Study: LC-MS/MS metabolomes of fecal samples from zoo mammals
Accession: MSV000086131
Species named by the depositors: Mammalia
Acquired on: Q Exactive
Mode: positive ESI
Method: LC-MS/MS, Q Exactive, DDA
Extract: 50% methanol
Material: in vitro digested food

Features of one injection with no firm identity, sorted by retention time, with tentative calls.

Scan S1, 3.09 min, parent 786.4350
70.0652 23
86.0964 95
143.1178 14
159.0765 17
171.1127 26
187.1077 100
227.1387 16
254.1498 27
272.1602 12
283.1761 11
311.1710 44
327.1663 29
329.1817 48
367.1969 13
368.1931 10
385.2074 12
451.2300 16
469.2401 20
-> Tentative composition C34H60N9O12+. Estimated probability 0.59.
Fragment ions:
- 329.1817 C14H25N4O5+
- 327.1663 C14H23N4O5+
- 272.1602 C12H22N3O4+
- 254.1498 C12H20N3O3+
- 227.1387 C11H19N2O3+
- 187.1077 C8H15N2O3+
- 171.1127 C8H15N2O2+
- 159.0765 C6H11N2O3+
- 143.1178 C7H15N2O+
- 86.0964 C5H12N+
- 70.0652 C4H8N+

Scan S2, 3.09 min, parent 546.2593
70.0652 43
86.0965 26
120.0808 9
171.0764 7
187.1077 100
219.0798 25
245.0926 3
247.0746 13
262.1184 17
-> Tentative composition C23H40N5O8S+. This spectrum alone may not be enough to confirm it. Estimated probability 0.53.
Fragment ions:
- 262.1184 C13H16N3O3+
- 187.1077 C8H15N2O3+
- 171.0764 C7H11N2O3+
- 120.0808 C8H10N+
- 86.0965 C5H12N+
- 70.0652 C4H8N+

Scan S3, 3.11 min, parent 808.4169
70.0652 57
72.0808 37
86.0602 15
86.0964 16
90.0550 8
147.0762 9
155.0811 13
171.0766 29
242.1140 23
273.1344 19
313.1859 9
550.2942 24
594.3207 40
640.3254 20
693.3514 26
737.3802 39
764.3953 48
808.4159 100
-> By mass alone: 171.0766 C7H11N2O3+, 155.0811 C7H11N2O2+, 147.0762 C5H11N2O3+, 90.0550 C3H8NO2+, 86.0964 C5H12N+, 86.0602 C4H8NO+, 72.0808 C4H10N+, 70.0652 C4H8N+. Formula: undetermined. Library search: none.

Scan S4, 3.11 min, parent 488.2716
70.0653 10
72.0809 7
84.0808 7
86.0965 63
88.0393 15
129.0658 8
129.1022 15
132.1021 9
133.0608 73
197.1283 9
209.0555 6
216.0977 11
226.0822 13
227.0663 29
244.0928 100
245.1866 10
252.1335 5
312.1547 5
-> [M+H]+ of C21H37N5O8; a weak lead is Asp-Leu-Leu-Gln, CC(C)CC(NC(=O)C(N)CC(=O)O)C(=O)NC(CC(C)C)C(=O)NC(CCC(N)=O)C(=O)O or something close to it. Estimated probability 0.51.
Fragment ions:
- 312.1547 C14H22N3O5+
- 252.1335 C12H18N3O3+
- 245.1866 C12H25N2O3+
- 244.0928 C9H14N3O5+
- 227.0663 C9H11N2O5+
- 226.0822 C9H12N3O4+
- 216.0977 C8H14N3O4+
- 209.0555 C9H9N2O4+
- 197.1283 C10H17N2O2+
- 133.0608 C4H9N2O3+
- 132.1021 C6H14NO2+
- 129.1022 C6H13N2O+
- 129.0658 C5H9N2O2+
- 88.0393 C3H6NO2+
- 86.0965 C5H12N+
- 84.0808 C5H10N+
- 72.0809 C4H10N+
- 70.0653 C4H8N+

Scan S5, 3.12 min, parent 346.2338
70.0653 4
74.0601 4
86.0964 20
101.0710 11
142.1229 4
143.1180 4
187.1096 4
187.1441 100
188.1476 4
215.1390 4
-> [M+H]+ of C16H31N3O5; a weak lead is Thr-Leu-Ile, CCC(C)C(NC(=O)C(CC(C)C)NC(=O)C(N)C(C)O)C(=O)O or something close to it. Class: Polypeptides. Estimated probability 0.52.
Fragment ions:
- 187.1441 C9H19N2O2+
- 143.1180 C7H15N2O+
- 101.0710 C4H9N2O+
- 86.0964 C5H12N+
- 74.0601 C3H8NO+
- 70.0653 C4H8N+
Chance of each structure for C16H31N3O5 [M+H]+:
- Thr-Ile-Ile, CCC(C)C(NC(=O)C(NC(=O)C(N)C(C)O)C(C)CC)C(=O)O, p=0.13
- Thr-Ile-Leu, CCC(C)C(NC(=O)C(N)C(C)O)C(=O)NC(CC(C)C)C(=O)O, p=0.07
- Thr-Leu-Ile, CCC(C)C(NC(=O)C(CC(C)C)NC(=O)C(N)C(C)O)C(=O)O, p=0.05
- something else, p=0.75

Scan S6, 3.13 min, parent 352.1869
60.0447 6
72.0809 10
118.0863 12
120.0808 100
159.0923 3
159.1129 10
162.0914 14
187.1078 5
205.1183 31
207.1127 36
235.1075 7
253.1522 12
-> [M+H]+ of C17H25N3O5; probably Phe-Ser-Val, CC(C)C(NC(=O)C(CO)NC(=O)C(N)Cc1ccccc1)C(=O)O or a near isomer. Class: Carboxylic acids and derivatives. Estimated probability 0.75.
Fragment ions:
- 235.1075 C12H15N2O3+
- 207.1127 C11H15N2O2+
- 205.1183 C8H17N2O4+
- 187.1078 C8H15N2O3+
- 162.0914 C10H12NO+
- 159.1129 C7H15N2O2+
- 120.0808 C8H10N+
- 118.0863 C5H12NO2+
- 72.0809 C4H10N+
- 60.0447 C2H6NO+
Chance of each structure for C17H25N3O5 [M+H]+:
- Phe-Ser-Val, CC(C)C(NC(=O)C(CO)NC(=O)C(N)Cc1ccccc1)C(=O)O, p=0.75
- something else, p=0.25

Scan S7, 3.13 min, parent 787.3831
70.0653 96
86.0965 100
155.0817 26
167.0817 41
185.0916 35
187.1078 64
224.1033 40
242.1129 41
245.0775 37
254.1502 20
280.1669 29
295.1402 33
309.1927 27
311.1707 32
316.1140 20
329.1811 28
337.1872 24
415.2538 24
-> By mass alone: 167.0817 C8H11N2O2+, 155.0817 C7H11N2O2+, 86.0965 C5H12N+, 70.0653 C4H8N+. Formula: undetermined. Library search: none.

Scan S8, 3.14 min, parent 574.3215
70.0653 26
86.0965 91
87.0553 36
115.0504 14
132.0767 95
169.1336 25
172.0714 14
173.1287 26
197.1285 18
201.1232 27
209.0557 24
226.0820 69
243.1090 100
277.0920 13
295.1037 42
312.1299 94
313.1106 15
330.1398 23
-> By mass alone: 173.1287 C8H17N2O2+, 172.0714 C6H10N3O3+, 169.1336 C9H17N2O+, 115.0504 C4H7N2O2+, 87.0553 C3H7N2O+, 86.0965 C5H12N+, 70.0653 C4H8N+. Candidate ion formulas, none certain: C27H45N5NaO7+ 0.28. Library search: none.
